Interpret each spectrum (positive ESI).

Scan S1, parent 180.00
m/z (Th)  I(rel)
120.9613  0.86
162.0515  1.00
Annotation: Likely inorganic or metal-containing ion. A better scan would help confirm this. Retention 10.0 min.

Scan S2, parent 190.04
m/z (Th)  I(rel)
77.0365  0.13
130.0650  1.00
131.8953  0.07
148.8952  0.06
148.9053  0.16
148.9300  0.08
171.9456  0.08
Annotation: Likely inorganic or metal-containing ion. A better scan would help confirm this. Retention 10.0 min.

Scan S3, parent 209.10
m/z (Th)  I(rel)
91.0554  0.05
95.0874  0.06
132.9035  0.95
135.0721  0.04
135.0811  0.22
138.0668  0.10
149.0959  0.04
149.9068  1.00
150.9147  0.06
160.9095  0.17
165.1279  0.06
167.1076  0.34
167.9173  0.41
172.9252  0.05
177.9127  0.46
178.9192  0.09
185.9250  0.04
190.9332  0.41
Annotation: Likely inorganic or metal-containing ion. The spectrum may be mixed. Retention 10.0 min.

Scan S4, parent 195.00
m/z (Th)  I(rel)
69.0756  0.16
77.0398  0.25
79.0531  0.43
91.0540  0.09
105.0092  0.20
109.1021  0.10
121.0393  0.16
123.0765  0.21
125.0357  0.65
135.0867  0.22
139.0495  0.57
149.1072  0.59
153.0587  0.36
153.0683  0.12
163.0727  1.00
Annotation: Unknown. Retention 10.1 min.

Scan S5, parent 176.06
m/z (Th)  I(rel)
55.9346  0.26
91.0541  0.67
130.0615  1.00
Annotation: Likely inorganic or metal-containing ion. A better scan would help confirm this. Retention 10.1 min.

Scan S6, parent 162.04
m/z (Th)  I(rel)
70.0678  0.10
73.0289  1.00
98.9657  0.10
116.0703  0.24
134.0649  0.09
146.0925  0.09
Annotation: Fragments with one fitting formula: 73.0289 C3H5O2+. Retention 10.1 min.

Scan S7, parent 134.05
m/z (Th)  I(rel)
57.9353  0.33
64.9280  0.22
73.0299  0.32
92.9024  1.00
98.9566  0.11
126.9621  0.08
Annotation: Likely inorganic or metal-containing ion. Retention 10.2 min.

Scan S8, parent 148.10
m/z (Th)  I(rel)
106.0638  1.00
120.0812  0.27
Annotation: Likely inorganic or metal-containing ion. A better scan would help confirm this. Retention 10.2 min.

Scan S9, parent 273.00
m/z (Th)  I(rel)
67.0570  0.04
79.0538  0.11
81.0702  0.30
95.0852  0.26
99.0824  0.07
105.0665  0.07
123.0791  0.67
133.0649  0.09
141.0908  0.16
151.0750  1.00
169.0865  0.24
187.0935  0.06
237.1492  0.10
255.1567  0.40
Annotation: Likely inorganic or metal-containing ion. A better scan would help confirm this. Retention 10.2 min.

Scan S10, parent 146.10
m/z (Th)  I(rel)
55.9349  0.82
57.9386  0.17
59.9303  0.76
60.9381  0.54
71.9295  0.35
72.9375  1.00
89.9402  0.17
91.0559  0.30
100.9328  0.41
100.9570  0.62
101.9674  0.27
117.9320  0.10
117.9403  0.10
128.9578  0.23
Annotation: Likely inorganic or metal-containing ion. Retention 10.2 min.

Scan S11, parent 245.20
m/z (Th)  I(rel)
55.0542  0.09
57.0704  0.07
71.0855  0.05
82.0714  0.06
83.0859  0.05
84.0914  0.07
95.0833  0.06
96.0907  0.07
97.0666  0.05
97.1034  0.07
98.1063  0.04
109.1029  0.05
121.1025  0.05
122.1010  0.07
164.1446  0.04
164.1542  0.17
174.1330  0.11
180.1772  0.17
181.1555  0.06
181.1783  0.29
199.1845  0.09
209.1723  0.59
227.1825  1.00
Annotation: Likely inorganic or metal-containing ion. A better scan would help confirm this. Retention 10.2 min.

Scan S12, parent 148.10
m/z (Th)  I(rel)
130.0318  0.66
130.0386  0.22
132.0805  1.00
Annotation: Likely inorganic or metal-containing ion. A better scan would help confirm this. Retention 10.2 min.

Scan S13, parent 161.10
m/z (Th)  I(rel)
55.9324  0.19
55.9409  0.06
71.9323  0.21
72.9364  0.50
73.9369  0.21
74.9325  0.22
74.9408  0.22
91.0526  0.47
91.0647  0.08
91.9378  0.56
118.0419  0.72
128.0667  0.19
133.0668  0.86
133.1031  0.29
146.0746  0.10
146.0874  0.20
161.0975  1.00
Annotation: Likely inorganic or metal-containing ion. A better scan would help confirm this. Retention 10.3 min.

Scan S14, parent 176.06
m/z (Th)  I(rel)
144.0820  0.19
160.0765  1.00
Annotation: Likely inorganic or metal-containing ion. A better scan would help confirm this. Retention 10.3 min.

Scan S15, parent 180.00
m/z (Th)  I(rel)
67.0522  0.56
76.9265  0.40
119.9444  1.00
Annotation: Likely inorganic or metal-containing ion. A better scan would help confirm this. Retention 10.3 min.

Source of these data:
Sample origin: Mus musculus
Instrument: ABI Sciex 5600 TripleTOF
Genotype: Ahr heterozygous (Ahr+/-)
Material: serum
Treatment: none (chow diet)
Dataset: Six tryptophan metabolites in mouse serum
